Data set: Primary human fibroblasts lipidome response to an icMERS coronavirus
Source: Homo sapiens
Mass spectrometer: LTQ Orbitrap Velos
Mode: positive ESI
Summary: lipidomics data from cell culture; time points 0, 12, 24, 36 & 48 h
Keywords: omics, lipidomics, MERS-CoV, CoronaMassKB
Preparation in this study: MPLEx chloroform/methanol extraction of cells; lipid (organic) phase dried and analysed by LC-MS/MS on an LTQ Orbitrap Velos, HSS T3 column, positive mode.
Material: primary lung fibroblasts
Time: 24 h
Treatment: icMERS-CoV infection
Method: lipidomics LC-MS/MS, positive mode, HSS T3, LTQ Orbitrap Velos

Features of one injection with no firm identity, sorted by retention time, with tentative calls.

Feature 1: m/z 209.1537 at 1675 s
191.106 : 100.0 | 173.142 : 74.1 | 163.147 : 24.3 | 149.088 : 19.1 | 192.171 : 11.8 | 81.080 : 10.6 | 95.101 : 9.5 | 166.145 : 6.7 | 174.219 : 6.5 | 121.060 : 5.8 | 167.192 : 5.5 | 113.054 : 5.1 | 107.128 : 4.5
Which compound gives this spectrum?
Ion formula C13H21O2+; adduct and structure open. This scan alone may not settle the call. Some main peaks are unassigned, so the spectrum may be mixed.

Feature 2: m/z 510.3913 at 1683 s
104.107 : 100.0 <C5H14NO+> | 510.391 : 54.9 <precursor> | 184.073 : 20.1 <C5H15NO4P+>
What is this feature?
Likely the lipid LPC O-18:0 (C26H56NO6P, [M+H]+).

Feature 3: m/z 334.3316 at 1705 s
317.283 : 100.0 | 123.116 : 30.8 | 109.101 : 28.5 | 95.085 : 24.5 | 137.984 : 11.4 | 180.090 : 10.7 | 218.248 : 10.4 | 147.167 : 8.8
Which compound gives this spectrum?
By mass alone: 123.116 C9H15+, 109.101 C8H13+, 95.085 C7H11+.

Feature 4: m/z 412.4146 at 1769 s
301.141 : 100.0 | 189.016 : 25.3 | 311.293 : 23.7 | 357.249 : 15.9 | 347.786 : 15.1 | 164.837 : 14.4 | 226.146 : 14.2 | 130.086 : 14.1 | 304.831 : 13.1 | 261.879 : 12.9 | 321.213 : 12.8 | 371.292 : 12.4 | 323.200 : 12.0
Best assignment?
Best ion formula, uncertain: C26H54NO2+. Some main peaks are unassigned, so the spectrum may be mixed.

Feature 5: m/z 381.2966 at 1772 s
381.296 : 100.0 <precursor> | 123.116 : 19.8 <C9H15+> | 125.059 : 13.6 <C7H9O2+> | 109.101 : 12.0 <C8H13+> | 111.117 : 10.4 <C8H15+> | 338.377 : 10.0 | 335.330 : 8.6 | 128.953 : 8.6 | 151.111 : 8.5 <C10H15O+> | 97.101 : 8.4 <C7H13+> | 121.101 : 7.5 <C9H13+> | 325.238 : 7.3 | 149.131 : 6.7 | 107.086 : 6.4 <C8H11+> | 268.166 : 6.2 | 205.194 : 6.2 | 151.147 : 6.1 <C11H19+> | 324.231 : 6.1 | 137.131 : 5.3 | 135.115 : 5.1 | 322.836 : 4.7 | 147.042 : 4.4
Best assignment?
Best ion formula, uncertain: C21H42NaO4+. This scan alone may not settle the call.

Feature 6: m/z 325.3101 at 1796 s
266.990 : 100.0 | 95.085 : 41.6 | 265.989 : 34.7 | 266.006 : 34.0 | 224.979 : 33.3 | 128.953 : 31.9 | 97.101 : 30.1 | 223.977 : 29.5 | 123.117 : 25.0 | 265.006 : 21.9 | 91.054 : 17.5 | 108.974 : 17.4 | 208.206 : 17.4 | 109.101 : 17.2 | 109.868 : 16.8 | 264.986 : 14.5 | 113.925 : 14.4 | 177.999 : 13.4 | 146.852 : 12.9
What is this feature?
Ion formula C21H41O2+; adduct and structure open. This scan alone may not settle the call.

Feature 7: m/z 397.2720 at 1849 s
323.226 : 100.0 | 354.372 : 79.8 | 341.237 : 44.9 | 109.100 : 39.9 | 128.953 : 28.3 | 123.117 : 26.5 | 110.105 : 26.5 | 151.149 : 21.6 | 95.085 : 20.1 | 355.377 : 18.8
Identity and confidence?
By mass alone: 123.117 C9H15+, 95.085 C7H11+.

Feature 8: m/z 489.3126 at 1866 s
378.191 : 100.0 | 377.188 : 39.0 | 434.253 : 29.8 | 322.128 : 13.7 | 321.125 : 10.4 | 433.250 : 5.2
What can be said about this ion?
Ion formula C29H46O4P+; adduct and structure open. This scan alone may not settle the call. Some main peaks are unassigned, so the spectrum may be mixed.

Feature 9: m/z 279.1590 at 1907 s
149.023 : 100.0 <C8H5O3+> | 201.045 : 7.7 | 220.216 : 7.7 | 263.052 : 7.1 | 249.728 : 6.6 | 206.980 : 5.9 | 227.878 : 5.8 | 129.113 : 5.7
What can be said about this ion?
C16H23O4+; most likely C16H22O4 as [M+H]+. No structure assigned.
Chance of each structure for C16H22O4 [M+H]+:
0.30 Diisobutyl phthalate, CC(C)COC(=O)c1ccccc1C(=O)OCC(C)C
0.07 Octyl hydrogen phthalate, CCCCCCCCOC(=O)c1ccccc1C(=O)O
0.07 Dibutyl phthalate, CCCCOC(=O)c1ccccc1C(=O)OCCCC
0.03 2-Methyl butyl propyl phthalate, CCCOC(=O)c1ccccc1C(=O)OCC(C)CC
0.53 not listed

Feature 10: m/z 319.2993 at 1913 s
319.298 : 100.0 <precursor> | 109.101 : 16.7 <C8H13+> | 95.085 : 15.1 <C7H11+> | 287.238 : 13.2 | 301.288 : 12.2 <C22H37+ (H2O lost)> | 121.101 : 10.3 <C9H13+> | 123.117 : 8.4 <C9H15+> | 245.227 : 7.6 | 149.132 : 7.3 <C11H17+> | 137.133 : 7.1 <C10H17+> | 269.226 : 6.8 | 191.179 : 6.4 <C14H23+> | 235.169 : 5.6 | 177.163 : 5.0 <C13H21+> | 107.085 : 4.8 <C8H11+> | 151.148 : 4.8 <C11H19+> | 202.216 : 4.6 | 135.116 : 4.5 <C10H15+> | 189.129 : 4.4 | 203.179 : 4.1 <C15H23+> | 163.148 : 4.0 <C12H19+> | 161.133 : 4.0 <C12H17+>
Best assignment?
Ion formula C22H39O+; adduct and structure open.

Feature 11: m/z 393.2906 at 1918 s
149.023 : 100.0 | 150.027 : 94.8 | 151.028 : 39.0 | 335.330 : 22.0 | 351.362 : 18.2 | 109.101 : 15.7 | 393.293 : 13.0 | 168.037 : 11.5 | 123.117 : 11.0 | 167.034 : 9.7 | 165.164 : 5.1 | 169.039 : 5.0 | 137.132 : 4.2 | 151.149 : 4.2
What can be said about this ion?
By mass alone: 165.164 C12H21+, 123.117 C9H15+, 109.101 C8H13+.

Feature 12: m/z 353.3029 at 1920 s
353.303 : 100.0 <precursor> | 109.101 : 7.4 <C8H13+> | 97.101 : 5.1 <C7H13+> | 123.117 : 4.9 <C9H15+> | 95.085 : 4.8 <C7H11+> | 149.132 : 4.2 <C11H17+> | 111.117 : 3.3 <C8H15+> | 121.101 : 3.1 <C9H13+> | 135.117 : 3.0 <C10H15+> | 137.132 : 2.2 <C10H17+> | 151.148 : 2.0 <C11H19+> | 163.149 : 1.8 <C12H19+> | 254.998 : 1.6 | 263.973 : 1.6 | 302.102 : 1.5 | 342.107 : 1.4 | 312.783 : 1.4 | 247.211 : 1.4 | 234.839 : 1.3 | 213.828 : 1.3 | 135.844 : 1.3 | 122.971 : 1.3
What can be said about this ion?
Best ion formula, uncertain: C22H41O3+.

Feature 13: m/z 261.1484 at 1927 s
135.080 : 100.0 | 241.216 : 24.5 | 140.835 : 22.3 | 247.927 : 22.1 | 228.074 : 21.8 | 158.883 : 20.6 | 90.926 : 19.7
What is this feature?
Best ion formula, uncertain: C16H21O3+.

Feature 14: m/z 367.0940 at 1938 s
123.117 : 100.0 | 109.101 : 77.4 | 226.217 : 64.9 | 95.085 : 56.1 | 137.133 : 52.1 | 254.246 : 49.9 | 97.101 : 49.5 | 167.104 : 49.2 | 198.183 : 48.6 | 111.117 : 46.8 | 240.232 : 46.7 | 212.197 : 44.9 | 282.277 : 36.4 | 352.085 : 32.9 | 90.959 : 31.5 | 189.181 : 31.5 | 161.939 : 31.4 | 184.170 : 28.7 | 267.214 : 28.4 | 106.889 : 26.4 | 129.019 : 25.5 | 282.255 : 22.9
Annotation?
Best ion formula, uncertain: C19H20KO5+.

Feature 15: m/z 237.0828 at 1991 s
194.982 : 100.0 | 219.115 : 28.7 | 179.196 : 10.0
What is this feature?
Probably not a sample metabolite as such: calcium adduct ion, CaC8H21O3S+. This scan alone may not settle the call.

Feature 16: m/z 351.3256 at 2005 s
333.314 : 100.0 <C23H41O+ (H2O lost)> | 207.139 : 13.9 | 267.178 : 13.8 | 305.284 : 12.9 <C21H37O+ (C2H6O lost)> | 315.342 : 12.7 | 239.197 : 9.2 | 281.274 : 8.2 | 253.233 : 8.0 | 225.144 : 8.0 | 183.097 : 7.8 | 165.146 : 7.4 | 221.241 : 7.1 | 249.216 : 6.8 | 197.077 : 6.5 | 235.166 : 6.3 | 179.044 : 5.7 | 295.168 : 5.4 | 137.033 : 5.0 | 123.119 : 5.0 | 151.127 : 4.6 | 193.217 : 4.2
What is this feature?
C23H43O2+; most likely C23H42O2 as [M+H]+. No structure assigned.

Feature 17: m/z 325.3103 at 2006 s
325.309 : 100.0 <precursor> | 307.299 : 30.0 <C21H39O+ (H2O lost)> | 95.085 : 11.3 <C7H11+> | 289.289 : 7.8 <C21H37+ (2 H2O lost)> | 109.101 : 7.6 <C8H13+> | 135.117 : 7.3 <C10H15+> | 97.101 : 6.7 <C7H13+> | 121.101 : 5.0 <C9H13+> | 123.116 : 4.1 <C9H15+> | 149.132 : 4.0 <C11H17+> | 111.117 : 3.4 <C8H15+> | 107.085 : 3.2 <C8H11+> | 97.065 : 2.8 <C6H9O+> | 111.080 : 2.3 <C7H11O+> | 93.069 : 2.2 <C7H9+> | 101.059 : 1.9 <C5H9O2+> | 137.132 : 1.9 <C10H17+> | 125.096 : 1.8 <C8H13O+> | 163.147 : 1.7 <C12H19+> | 265.990 : 1.7 | 139.111 : 1.4 <C9H15O+> | 233.227 : 1.3
Best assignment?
C21H41O2+; most likely C21H40O2 as [M+H]+. No structure assigned.

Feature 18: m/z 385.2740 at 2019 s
324.327 : 100.0 | 93.069 : 90.0 <C7H9+> | 91.054 : 86.2 <C7H7+> | 131.085 : 80.1 <C10H11+> | 105.069 : 71.7 <C8H9+> | 95.085 : 70.5 <C7H11+> | 119.085 : 63.1 <C9H11+> | 133.101 : 50.2 <C10H13+> | 145.101 : 42.8 <C11H13+> | 117.069 : 42.6 <C9H9+> | 121.101 : 41.8 <C9H13+> | 107.085 : 41.7 <C8H11+> | 159.117 : 33.5 <C12H15+> | 171.115 : 26.7 | 135.116 : 25.0 <C10H15+> | 147.117 : 24.9 <C11H15+> | 129.070 : 22.0 <C10H9+> | 123.117 : 20.2 <C9H15+> | 367.334 : 19.7 | 173.131 : 19.2 | 161.133 : 19.2 | 299.705 : 16.3
Identity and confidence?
Ion formula C25H37O3+; adduct and structure open.

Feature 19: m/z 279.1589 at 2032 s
149.023 : 100.0 <C8H5O3+> | 110.104 : 5.2
Which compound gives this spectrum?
C16H23O4+; most likely C16H22O4 as [M+H]+. No structure assigned. This scan alone may not settle the call.
Chance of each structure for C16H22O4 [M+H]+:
0.30 Diisobutyl phthalate, CC(C)COC(=O)c1ccccc1C(=O)OCC(C)C
0.06 Octyl hydrogen phthalate, CCCCCCCCOC(=O)c1ccccc1C(=O)O
0.05 Dibutyl phthalate, CCCCOC(=O)c1ccccc1C(=O)OCCCC
0.59 not listed

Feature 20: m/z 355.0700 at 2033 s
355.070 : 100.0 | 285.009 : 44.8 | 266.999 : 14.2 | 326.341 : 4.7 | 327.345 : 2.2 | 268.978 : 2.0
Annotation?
Likely siloxane background ion.

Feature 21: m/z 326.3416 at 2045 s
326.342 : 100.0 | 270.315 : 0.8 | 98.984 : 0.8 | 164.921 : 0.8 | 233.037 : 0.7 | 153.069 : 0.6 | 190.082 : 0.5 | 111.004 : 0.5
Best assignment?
Best ion formula, uncertain: C21H44NO+. This scan alone may not settle the call.

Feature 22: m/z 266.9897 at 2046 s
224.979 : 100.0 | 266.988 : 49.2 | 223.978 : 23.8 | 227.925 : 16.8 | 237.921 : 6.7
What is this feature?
Likely inorganic or metal-containing ion.
